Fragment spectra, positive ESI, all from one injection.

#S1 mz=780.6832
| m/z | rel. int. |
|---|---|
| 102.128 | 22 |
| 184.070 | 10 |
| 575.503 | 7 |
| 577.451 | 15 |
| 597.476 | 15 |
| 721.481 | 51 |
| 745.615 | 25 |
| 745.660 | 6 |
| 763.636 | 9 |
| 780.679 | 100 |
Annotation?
Fragments with one fitting formula: 102.128 C6H16N+. Retention 8.9 min.

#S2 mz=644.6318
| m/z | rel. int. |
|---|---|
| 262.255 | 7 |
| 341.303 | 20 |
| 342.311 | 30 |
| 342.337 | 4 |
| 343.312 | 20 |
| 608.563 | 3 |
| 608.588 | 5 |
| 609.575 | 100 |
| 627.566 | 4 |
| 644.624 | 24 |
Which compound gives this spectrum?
Ion formula probably C43H82NO2+. This scan alone may not settle the call. Some main peaks are unassigned, so the spectrum may be mixed. Retention 8.9 min.

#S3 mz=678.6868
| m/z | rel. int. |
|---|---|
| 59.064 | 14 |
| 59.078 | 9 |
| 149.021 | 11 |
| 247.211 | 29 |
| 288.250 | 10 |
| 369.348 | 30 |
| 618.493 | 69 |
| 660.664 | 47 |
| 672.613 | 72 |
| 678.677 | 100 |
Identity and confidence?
Likely inorganic or metal-containing ion. This scan alone may not settle the call. Retention 8.9 min.

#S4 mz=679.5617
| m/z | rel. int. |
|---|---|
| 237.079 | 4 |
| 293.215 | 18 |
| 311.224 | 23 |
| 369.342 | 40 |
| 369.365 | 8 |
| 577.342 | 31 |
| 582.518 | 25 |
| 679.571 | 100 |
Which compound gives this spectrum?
Ion formula probably C45H75O4+. This scan alone may not settle the call. Retention 8.9 min.

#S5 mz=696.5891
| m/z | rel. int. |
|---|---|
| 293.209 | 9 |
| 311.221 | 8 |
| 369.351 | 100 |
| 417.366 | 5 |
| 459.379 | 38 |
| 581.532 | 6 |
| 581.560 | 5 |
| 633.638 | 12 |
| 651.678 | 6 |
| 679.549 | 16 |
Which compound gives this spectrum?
C45H78NO4+; most likely C45H74O4 as [M+NH4]+. No structure assigned. Class: Steroids and steroid derivatives. This scan alone may not settle the call. Retention 8.9 min.
Assigned peaks: 311.221 C18H31O4+; 369.351 C27H45+; 581.532 C40H69O2+

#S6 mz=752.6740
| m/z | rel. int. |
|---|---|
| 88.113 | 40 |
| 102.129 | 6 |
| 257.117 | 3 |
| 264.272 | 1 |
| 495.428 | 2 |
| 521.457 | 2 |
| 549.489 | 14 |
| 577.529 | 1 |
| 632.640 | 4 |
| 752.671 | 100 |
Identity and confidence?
Ion formula probably C46H90NO6+. Retention 8.9 min.
Assigned peaks: 521.457 C33H61O4+; 549.489 C35H65O4+; 752.671 C46H90NO6+ precursor

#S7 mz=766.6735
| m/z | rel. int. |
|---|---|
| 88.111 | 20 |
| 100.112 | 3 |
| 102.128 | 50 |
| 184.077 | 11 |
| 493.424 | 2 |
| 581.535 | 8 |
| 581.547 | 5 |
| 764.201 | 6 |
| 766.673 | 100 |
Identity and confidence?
Fragments with one fitting formula: 102.128 C6H16N+, 100.112 C6H14N+, 88.111 C5H14N+. Retention 8.9 min.

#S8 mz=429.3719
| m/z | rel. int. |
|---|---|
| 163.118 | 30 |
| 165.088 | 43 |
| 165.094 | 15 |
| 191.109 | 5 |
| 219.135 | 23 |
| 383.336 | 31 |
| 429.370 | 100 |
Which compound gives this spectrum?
Ion formula probably C29H49O2+. Retention 8.9 min.

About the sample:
Sample origin: Homo sapiens
Material: plasma
Time: visit 3
Clinical group: metabolic syndrome
Title: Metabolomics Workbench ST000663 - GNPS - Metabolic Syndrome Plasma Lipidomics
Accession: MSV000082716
